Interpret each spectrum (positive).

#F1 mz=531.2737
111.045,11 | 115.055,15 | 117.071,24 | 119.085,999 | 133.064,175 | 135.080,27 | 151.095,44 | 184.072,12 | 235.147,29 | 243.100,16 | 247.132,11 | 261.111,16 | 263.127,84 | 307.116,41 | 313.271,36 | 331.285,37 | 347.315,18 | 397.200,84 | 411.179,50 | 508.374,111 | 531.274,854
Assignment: Tentative composition C33H39O6+. Another ion of the same compound would help confirm this. Retention 2.9 min.
Peaks:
119.085: C9H11+
133.064: C9H9O+
151.095: C6H15O4+
263.127: C15H19O4+
307.116: C16H19O6+
397.200: C24H29O5+
411.179: C24H27O6+
531.274: precursor

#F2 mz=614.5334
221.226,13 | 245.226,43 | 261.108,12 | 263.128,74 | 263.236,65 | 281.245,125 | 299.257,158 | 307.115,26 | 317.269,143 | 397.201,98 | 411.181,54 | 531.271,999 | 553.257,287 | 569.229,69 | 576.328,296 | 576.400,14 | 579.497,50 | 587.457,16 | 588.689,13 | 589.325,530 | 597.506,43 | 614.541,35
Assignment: Tentative composition C36H72NO6+. Much of the strong signal is not assigned to this ion. Retention 2.9 min.

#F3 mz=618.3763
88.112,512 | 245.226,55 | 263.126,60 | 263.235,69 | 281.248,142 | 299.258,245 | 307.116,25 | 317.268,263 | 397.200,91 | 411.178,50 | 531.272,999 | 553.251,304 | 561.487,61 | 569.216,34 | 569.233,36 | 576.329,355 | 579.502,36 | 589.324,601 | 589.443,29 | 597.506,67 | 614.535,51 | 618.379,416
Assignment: Mass differences fit C3H6 to 576.329. Small ions: 88.112 C5H14N+. Retention 2.9 min.

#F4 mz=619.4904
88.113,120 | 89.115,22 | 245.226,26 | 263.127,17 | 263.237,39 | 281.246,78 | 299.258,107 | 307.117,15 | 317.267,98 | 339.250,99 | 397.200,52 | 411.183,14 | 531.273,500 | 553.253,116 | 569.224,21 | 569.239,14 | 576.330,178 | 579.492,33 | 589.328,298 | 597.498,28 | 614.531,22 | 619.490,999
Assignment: Tentative composition C36H68NaO6+. Another ion of the same compound would help confirm this. Retention 2.9 min.

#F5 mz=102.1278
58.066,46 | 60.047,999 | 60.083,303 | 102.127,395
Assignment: Tentative composition C6H16N+. Much of the strong signal is not assigned to this ion. Retention 3.0 min.

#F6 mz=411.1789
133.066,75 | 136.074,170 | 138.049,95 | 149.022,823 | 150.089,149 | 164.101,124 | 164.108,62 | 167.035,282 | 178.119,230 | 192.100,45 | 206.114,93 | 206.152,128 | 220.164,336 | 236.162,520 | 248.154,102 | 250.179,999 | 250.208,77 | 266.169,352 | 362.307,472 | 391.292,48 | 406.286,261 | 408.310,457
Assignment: Tentative composition C24H27O6+. This scan alone may not settle the call. Much of the strong signal is not assigned to this ion. Retention 3.0 min.

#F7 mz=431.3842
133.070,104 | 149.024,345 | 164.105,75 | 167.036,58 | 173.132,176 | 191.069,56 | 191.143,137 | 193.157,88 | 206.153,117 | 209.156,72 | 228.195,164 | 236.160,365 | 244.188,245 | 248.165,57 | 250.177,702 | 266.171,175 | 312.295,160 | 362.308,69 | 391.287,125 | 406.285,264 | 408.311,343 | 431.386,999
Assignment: Small ions: 173.132 C13H17+. Retention 3.0 min.

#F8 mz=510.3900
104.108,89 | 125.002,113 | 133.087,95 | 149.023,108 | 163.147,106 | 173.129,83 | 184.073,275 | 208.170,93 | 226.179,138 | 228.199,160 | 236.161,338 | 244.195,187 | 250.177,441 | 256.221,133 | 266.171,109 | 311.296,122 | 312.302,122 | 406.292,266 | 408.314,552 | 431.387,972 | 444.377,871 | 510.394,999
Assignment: Likely formula C26H56NO6P ([M+H]+, ion C26H57NO6P+). This scan alone may not settle the call. Retention 3.0 min.
Peaks:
184.073: C5H15NO4P+
208.170: C13H22NO+
226.179: C13H24NO2+
311.296: C20H39O2+
510.394: precursor

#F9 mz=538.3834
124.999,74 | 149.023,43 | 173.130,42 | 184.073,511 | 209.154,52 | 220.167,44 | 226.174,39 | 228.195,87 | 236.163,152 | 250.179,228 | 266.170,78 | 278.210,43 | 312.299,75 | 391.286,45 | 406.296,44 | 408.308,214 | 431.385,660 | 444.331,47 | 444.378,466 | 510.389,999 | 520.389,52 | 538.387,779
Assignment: Likely formula C27H56NO7P ([M+H]+, ion C27H57NO7P+). Class: Glycerophospholipids. This scan alone may not settle the call. Retention 3.0 min.
Peaks:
124.999: C2H6O4P+
149.023: C8H5O3+
184.073: C5H15NO4P+
209.154: C13H21O2+
228.195: C13H26NO2+
236.163: C14H22NO2+
250.179: C15H24NO2+
278.210: C17H28NO2+
391.286: C24H39O4+
406.296: C24H40NO4+
510.389: C26H57NO6P+ (CO lost)
538.387: precursor

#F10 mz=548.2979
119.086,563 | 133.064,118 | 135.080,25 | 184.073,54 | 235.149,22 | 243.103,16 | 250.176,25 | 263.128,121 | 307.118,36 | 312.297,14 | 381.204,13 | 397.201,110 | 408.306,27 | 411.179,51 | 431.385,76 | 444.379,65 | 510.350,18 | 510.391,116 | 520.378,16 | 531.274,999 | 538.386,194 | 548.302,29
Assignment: Likely formula C33H38O6 ([M+NH4]+, ion C33H42NO6+). Retention 3.0 min.
Peaks:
119.086: C9H11+
133.064: C9H9O+
263.128: C15H19O4+
397.201: C24H29O5+
411.179: C24H27O6+
531.274: C33H39O6+ (NH3 lost)
548.302: precursor

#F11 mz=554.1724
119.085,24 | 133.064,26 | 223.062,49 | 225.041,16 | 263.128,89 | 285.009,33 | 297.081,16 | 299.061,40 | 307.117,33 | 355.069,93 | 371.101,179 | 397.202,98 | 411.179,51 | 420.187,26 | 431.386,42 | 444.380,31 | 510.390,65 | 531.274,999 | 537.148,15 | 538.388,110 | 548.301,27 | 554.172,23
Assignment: Tentative composition C26H30FN3NaO6S+. This scan alone may not settle the call. Much of the strong signal is not assigned to this ion. Retention 3.0 min.

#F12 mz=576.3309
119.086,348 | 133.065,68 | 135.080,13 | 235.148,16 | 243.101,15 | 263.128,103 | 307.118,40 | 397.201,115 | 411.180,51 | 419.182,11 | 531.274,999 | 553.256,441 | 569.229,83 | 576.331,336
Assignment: Mass differences fit C2H7N to 531.274. Small ions: 119.086 C9H11+. Retention 3.1 min.

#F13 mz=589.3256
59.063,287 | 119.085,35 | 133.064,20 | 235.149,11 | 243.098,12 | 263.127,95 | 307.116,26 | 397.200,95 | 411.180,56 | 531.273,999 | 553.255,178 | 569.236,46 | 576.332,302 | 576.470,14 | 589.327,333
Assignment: Tentative composition C35H45N2O6+. Another ion of the same compound would help confirm this. Retention 3.1 min.
Peaks:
263.127: C15H19O4+
397.200: C24H29O5+
411.180: C24H27O6+
531.273: C33H39O6+ (C2H6N2 lost)
589.327: precursor

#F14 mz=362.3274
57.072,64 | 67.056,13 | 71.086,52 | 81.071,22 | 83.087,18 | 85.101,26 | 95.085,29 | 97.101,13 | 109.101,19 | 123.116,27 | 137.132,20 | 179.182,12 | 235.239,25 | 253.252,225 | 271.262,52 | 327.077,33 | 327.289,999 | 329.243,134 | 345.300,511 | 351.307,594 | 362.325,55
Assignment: Probably MG 17:0, C20H40O4, as [M+NH4]+. Retention 3.2 min.
Peaks:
71.086: C5H11+
253.252: C17H33O+
271.262: C17H35O2+ (C3H9NO2 lost)
327.289: C20H39O3+ (H2O + NH3 lost)
345.300: C20H41O4+ (NH3 lost)
362.325: precursor

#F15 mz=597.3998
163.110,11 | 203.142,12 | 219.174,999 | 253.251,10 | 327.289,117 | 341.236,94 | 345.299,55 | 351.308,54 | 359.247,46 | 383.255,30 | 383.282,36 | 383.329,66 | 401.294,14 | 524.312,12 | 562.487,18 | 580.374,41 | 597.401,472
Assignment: Tentatively Cn1c(=O)n(Cc2cc(C(C)(C)C)c(O)c(C(C)(C)C)c2)c(=O)n(Cc2cc(C(C)(C)C)c(O)c(C(C)(C)C)c2)c1=O (C34H49N3O5, [M+NH4]+). Class: Benzene and substituted derivatives. Retention 3.2 min.
Peaks:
219.174: C15H23O+
327.289: C20H39O3+
359.247: C25H31N2+
383.329: C27H43O+
580.374: C34H50N3O5+ (NH3 lost)
597.401: precursor
Ranked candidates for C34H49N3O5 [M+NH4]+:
0.64 Cn1c(=O)n(Cc2cc(C(C)(C)C)c(O)c(C(C)(C)C)c2)c(=O)n(Cc2cc(C(C)(C)C)c(O)c(C(C)(C)C)c2)c1=O
0.36 other

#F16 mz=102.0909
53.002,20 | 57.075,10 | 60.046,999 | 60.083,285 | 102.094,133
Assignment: Tentative composition C5H12NO+. Much of the strong signal is not assigned to this ion. Retention 3.2 min.

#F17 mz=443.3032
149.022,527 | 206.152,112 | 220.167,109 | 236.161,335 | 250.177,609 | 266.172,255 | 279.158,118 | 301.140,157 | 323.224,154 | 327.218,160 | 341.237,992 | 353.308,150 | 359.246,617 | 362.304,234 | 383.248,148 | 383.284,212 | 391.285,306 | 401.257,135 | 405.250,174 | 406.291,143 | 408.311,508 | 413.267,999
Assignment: Mass differences fit C3H6 to 401.257, C2H4O2 to 383.284. Retention 3.2 min.

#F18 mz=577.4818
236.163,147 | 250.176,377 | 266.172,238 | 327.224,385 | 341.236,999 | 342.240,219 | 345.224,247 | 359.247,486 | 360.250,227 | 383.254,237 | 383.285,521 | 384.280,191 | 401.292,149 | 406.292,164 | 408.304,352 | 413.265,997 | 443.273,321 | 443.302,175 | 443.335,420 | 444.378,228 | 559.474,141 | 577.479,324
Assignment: Tentative composition C36H65O5+. This scan alone may not settle the call. Much of the strong signal is not assigned to this ion. Retention 3.2 min.

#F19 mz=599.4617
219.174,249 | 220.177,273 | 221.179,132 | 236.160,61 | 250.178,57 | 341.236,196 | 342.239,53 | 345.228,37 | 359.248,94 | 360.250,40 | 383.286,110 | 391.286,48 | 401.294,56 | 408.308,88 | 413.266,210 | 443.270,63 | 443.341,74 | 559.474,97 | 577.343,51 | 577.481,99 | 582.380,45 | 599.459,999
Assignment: Tentative composition C36H64NaO5+. Another ion of the same compound would help confirm this. Retention 3.2 min.

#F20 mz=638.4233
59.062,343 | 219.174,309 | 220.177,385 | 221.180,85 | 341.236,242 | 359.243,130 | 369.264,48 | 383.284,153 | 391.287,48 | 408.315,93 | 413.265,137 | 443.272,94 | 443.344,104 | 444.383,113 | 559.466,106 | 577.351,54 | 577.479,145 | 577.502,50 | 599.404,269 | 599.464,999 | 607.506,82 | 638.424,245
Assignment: Tentative composition C36H56N5O5+. Another ion of the same compound would help confirm this. Retention 3.2 min.
Peaks:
219.174: C15H23O+
220.177: C8H22N5O2+
341.236: C22H31NO2+•
359.243: C20H31N4O2+
383.284: C25H37NO2+•
408.315: C18H42N5O5+
413.265: C26H37O4+
444.383: C29H50NO2+
599.404: C33H53N5O5+•
638.424: precursor

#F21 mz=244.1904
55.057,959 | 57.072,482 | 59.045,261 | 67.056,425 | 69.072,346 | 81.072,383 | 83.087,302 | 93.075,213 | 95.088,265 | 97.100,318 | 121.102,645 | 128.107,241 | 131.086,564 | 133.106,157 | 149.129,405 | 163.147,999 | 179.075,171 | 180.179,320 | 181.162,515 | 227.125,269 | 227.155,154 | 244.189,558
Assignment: The ion is C13H26NO3+. Much of the strong signal is not assigned to this ion. Retention 3.4 min.

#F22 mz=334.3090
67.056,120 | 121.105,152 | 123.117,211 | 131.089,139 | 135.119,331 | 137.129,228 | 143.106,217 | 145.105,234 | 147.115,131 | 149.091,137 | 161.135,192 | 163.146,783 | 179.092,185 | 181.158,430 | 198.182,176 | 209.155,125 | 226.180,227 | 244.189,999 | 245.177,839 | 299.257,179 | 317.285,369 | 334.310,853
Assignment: Tentative composition C22H40NO+. Much of the strong signal is not assigned to this ion. Retention 3.4 min.

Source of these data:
Source: Homo sapiens
Material: plasma
Title: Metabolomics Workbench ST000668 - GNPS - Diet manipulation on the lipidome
